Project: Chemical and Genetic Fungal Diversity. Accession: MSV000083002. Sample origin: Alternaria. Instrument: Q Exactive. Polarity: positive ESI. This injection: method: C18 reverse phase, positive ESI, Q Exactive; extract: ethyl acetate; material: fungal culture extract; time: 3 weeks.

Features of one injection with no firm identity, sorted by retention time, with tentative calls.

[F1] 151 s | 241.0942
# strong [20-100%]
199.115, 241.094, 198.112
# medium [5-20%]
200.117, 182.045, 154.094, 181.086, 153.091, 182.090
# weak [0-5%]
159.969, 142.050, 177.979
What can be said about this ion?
The ion is C12H14N2NaO2+. This ion alone may not settle the call. Some main peaks are unassigned, so the spectrum may be mixed.

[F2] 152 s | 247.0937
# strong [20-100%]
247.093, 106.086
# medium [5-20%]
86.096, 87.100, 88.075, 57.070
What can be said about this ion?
Small ions: 106.086 C4H12NO2+, 88.075 C4H10NO+, 86.096 C5H12N+, 57.070 C4H9+. Possible markers: 86.096 (leucine or isoleucine immonium).

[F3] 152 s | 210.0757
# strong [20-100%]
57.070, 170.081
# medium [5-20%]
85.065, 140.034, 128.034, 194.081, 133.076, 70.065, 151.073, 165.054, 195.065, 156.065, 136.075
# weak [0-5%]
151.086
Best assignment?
Tentative composition C10H12NO4+. (p = 0.86).
Assigned peaks: 165.054 C9H9O3+ (loss of CH3NO); 156.065 C7H10NO3+ (loss of C3H2O); 140.034 C6H6NO3+ (loss of C4H6O); 136.075 C8H10NO+ (loss of C2H2O3); 128.034 C5H6NO3+ (loss of C5H6O); 85.065 C5H9O+ (loss of C5H3NO3); 70.065 C4H8N+ (loss of C6H4O4); 57.070 C4H9+ (loss of C6H3NO4)

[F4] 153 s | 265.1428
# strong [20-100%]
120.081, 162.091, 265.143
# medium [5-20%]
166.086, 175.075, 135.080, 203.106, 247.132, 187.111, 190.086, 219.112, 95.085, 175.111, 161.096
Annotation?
Losses from the precursor: H2O to 247.132. Small ions: 135.080 C9H11O+, 120.081 C8H10N+, 95.085 C7H11+. Possible markers: 120.081 (phenylalanine immonium).

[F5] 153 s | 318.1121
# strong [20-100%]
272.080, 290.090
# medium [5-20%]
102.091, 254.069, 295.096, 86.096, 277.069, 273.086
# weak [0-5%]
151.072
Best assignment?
Small ions: 102.091 C5H12NO+, 86.096 C5H12N+.

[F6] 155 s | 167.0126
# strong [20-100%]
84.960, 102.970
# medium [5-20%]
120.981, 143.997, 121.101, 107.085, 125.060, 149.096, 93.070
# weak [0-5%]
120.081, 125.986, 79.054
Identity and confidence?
Likely inorganic or metal-containing ion. (p = 0.80)

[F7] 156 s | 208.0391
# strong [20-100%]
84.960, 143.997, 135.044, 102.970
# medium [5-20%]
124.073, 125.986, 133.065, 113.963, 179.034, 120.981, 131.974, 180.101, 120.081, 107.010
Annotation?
Probably not a sample metabolite as such: calcium adduct ion, CaC7H10N3O2+. (p = 0.61)

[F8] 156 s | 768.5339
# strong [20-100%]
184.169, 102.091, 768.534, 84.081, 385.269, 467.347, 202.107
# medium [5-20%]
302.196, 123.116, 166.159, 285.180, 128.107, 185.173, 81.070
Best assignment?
Small ions: 166.159 C11H20N+, 128.107 C7H14NO+, 123.116 C9H15+, 102.091 C5H12NO+, 84.081 C5H10N+, 81.070 C6H9+. Possible markers: 84.081 (lysine or pipecolate immonium).

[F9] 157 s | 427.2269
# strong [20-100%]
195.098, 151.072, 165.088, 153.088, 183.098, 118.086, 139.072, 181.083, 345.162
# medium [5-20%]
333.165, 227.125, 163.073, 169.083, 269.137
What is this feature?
Small ions: 118.086 C5H12NO2+.

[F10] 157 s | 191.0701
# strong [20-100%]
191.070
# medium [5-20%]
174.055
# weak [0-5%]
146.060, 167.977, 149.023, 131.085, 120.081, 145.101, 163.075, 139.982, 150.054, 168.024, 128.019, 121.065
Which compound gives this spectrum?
Tentative composition C11H11O3+. Possibly formed in the source.

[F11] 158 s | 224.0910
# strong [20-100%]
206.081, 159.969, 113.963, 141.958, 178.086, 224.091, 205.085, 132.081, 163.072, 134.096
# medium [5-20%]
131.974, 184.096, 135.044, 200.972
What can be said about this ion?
Ion C11H14NO4+, likely [M+H]+ of C11H13NO4; structure open. (p = 0.85).
Assigned peaks: 224.091 C11H14NO4+ (precursor); 206.081 C11H12NO3+ (loss of H2O); 178.086 C10H12NO2+ (loss of CH2O2); 135.044 C8H7O2+ (loss of C3H7NO2); 134.096 C9H12N+ (loss of C2H2O4); 132.081 C9H10N+ (loss of C2H4O4)

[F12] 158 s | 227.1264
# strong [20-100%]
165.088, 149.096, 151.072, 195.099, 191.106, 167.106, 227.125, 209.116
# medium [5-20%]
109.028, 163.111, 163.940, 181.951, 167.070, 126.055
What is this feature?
The ion is C12H19O4+. A better scan would help confirm this.

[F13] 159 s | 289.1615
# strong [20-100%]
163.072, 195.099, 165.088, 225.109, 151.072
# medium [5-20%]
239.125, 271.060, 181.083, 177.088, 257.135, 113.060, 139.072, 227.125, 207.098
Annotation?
Tentative composition C10H21N6O4+.

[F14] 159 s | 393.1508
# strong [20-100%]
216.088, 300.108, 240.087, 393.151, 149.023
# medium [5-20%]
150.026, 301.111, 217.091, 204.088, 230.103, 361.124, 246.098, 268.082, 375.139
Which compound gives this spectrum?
[M+H]+ of C16H20N6O6; best candidate, uncertain: COC(=O)NC(C(=O)OC)C(O)Cc1c(C)nc2n(C)c3nc[nH]c3c(=O)n12. (p = 0.66).
Assigned peaks: 393.151 C16H21N6O6+ (precursor); 375.139 C16H19N6O5+ (loss of H2O); 361.124 C15H17N6O5+ (loss of CH4O); 300.108 C14H14N5O3+ (loss of C2H7NO3); 268.082 C13H10N5O2+ (loss of C3H11NO4); 246.098 C11H12N5O2+ (loss of C5H9NO4); 240.087 C12H10N5O+ (loss of C4H11NO5); 230.103 C11H12N5O+ (loss of C5H9NO5); 216.088 C10H10N5O+ (loss of C6H11NO5); 204.088 C9H10N5O+ (loss of C7H11NO5); 149.023 C8H5O3+
Possible structures for C16H20N6O6 [M+H]+ (probability): COC(=O)NC(C(=O)OC)C(O)Cc1c(C)nc2n(C)c3nc[nH]c3c(=O)n12, p=0.66; COC(=O)NC(CC(O)c1c(C)nc2n(C)c3nc[nH]c3c(=O)n12)C(=O)OC (in silico), p=0.03; other, p=0.31

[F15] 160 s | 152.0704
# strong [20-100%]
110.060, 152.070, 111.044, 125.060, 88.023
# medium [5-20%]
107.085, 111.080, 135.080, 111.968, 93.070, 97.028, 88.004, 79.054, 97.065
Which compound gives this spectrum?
Ion C8H10NO2+, likely [M+H]+ of C8H9NO2; structure open. (p = 0.82).
Assigned peaks: 152.070 C8H10NO2+ (precursor); 125.060 C7H9O2+ (loss of HCN); 111.044 C6H7O2+ (loss of C2H3N); 110.060 C6H8NO+ (loss of C2H2O); 97.065 C6H9O+ (loss of C2HNO); 97.028 C5H5O2+ (loss of C3H5N); 93.070 C7H9+ (loss of CHNO2); 79.054 C6H7+ (loss of C2H3NO2)
Possible structures for C8H9NO2 [M+H]+ (probability): Acetaminophen, CC(=O)Nc1ccc(O)cc1, p=0.31; 3-Acetamidophenol, CC(=O)Nc1cccc(O)c1, p=0.08; other, p=0.61

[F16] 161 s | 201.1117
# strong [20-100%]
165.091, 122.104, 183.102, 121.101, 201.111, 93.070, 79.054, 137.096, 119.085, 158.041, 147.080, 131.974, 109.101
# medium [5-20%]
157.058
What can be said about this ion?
Ion C10H17O4+, likely [M+H]+ of C10H16O4; structure open. (p = 0.86).
Assigned peaks: 201.111 C10H17O4+ (precursor); 183.102 C10H15O3+ (loss of H2O); 165.091 C10H13O2+ (loss of 2 H2O); 147.080 C10H11O+ (loss of 3 H2O); 137.096 C9H13O+ (loss of CH2O2 + H2O); 121.101 C9H13+ (loss of CH4O4); 119.085 C9H11+ (loss of CH6O4); 109.101 C8H13+ (loss of C2H4O4); 93.070 C7H9+ (loss of C3H8O4); 79.054 C6H7+ (loss of C4H10O4)

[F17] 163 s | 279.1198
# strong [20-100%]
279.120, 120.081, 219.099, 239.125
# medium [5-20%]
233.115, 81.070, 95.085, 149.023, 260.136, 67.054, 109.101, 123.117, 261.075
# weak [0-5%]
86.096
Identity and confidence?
Losses from the precursor: CH2O2 to 233.115, C2H4O2 to 219.099. Small ions: 123.117 C9H15+, 120.081 C8H10N+, 109.101 C8H13+, 95.085 C7H11+, 86.096 C5H12N+, 81.070 C6H9+, 67.054 C5H7+. Possible markers: 120.081 (phenylalanine immonium).

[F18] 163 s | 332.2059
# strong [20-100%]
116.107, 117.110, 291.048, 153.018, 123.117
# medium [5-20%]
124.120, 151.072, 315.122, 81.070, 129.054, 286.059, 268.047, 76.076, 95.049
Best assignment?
Tentative composition C16H30NO6+. A better scan would help confirm this. (p = 0.79).
Assigned peaks: 153.018 C7H5O4+ (loss of C9H25NO2); 129.054 C6H9O3+; 123.117 C9H15+; 95.049 C6H7O+; 81.070 C6H9+

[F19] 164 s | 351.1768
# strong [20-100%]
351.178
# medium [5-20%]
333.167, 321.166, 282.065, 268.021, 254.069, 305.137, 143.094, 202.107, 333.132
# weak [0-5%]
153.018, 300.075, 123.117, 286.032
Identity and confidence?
Tentative composition C17H28NaO6+.

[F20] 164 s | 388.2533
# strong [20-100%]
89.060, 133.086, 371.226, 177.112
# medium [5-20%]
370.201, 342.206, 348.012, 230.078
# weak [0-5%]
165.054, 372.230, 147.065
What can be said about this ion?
[M+NH4]+ of C16H34O9, probably Octaethylene glycol, OCCOCCOCCOCCOCCOCCOCCOCCO. (p = 0.88).
Assigned peaks: 371.226 C16H35O9+ (loss of NH3); 177.112 C8H17O4+ (piece *CCOCCOCCOCCO); 165.054 C9H9O3+; 147.065 C6H11O4+; 133.086 C6H13O3+ (piece *CCOCCOCCO); 89.060 C4H9O2+ (piece *CCOCCO)
Possible structures for C16H34O9 [M+NH4]+ (probability): Octaethylene glycol, OCCOCCOCCOCCOCCOCCOCCOCCO, p=0.88; other, p=0.12

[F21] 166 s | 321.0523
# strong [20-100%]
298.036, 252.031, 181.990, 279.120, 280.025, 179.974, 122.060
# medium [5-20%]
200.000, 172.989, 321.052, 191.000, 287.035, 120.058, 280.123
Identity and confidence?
Probably not a sample metabolite as such: iron adduct ion, FeC13H17N2O4+. (p = 0.72)

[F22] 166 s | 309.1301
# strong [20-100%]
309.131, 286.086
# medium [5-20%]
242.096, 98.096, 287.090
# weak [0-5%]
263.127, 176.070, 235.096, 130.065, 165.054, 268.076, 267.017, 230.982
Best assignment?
Tentative composition C14H22NaO6+. This ion alone may not settle the call.

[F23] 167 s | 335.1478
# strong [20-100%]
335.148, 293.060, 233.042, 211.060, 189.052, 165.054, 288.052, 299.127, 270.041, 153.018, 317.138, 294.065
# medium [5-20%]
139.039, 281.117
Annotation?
Tentative composition C18H23O6+. Some main peaks are unassigned, so the spectrum may be mixed.

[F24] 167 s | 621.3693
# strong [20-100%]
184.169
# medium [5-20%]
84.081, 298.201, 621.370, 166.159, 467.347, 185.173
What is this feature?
Small ions: 166.159 C11H20N+, 84.081 C5H10N+. Possible markers: 84.081 (lysine or pipecolate immonium).

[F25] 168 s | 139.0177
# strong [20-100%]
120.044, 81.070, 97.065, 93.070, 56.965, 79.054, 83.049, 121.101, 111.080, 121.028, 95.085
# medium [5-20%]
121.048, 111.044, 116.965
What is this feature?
No annotation.

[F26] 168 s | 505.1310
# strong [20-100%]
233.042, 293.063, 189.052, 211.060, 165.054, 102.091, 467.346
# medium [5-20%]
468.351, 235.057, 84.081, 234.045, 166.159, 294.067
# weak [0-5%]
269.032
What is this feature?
Ion C22H26NaO12+, likely [M+Na]+ of C22H26O12; structure open. (p = 0.84).
Assigned peaks: 293.063 C12H14NaO7+; 235.057 C10H12NaO5+; 233.042 C10H10NaO5+; 211.060 C10H11O5+; 189.052 C9H10NaO3+; 165.054 C9H9O3+

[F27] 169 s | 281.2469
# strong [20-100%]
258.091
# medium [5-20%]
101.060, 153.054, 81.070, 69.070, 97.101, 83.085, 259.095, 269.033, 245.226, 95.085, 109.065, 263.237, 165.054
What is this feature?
The ion is C18H33O2+. Some main peaks are unassigned, so the spectrum may be mixed.

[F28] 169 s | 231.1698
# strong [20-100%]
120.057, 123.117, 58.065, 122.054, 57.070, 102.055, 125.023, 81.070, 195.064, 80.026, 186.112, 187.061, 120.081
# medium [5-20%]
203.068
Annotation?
Ion C11H23N2O3+, likely [M+NH4]+ of C11H19NO3; structure open. (p = 0.74).
Assigned peaks: 186.112 C9H16NO3+ (loss of C2H7N); 125.023 C6H5O3+ (loss of C5H18N2); 123.117 C9H15+ (loss of C2H8N2O3); 120.081 C8H10N+ (loss of C3H13NO3); 120.057 C8H8O+•; 102.055 C4H8NO2+ (loss of C7H15NO); 81.070 C6H9+ (loss of C5H14N2O3); 80.026 C5H4O+•; 58.065 C3H8N+ (loss of C8H15NO3); 57.070 C4H9+ (loss of C7H14N2O3)

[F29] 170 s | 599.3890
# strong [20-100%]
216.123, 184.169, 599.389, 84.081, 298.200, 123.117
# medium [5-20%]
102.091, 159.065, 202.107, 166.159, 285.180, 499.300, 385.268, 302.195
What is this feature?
Tentative composition C31H55N2O9+. (p = 0.67).
Assigned peaks: 599.389 C31H55N2O9+ (precursor); 499.300 C25H43N2O8+ (loss of C6H12O); 385.268 C20H37N2O5+; 302.195 C15H28NO5+; 298.200 C16H28NO4+; 285.180 C14H25N2O4+; 216.123 C10H18NO4+; 202.107 C9H16NO4+; 184.169 C11H22NO+; 166.159 C11H20N+; 159.065 C7H11O4+; 123.117 C9H15+; 102.091 C5H12NO+; 84.081 C5H10N+
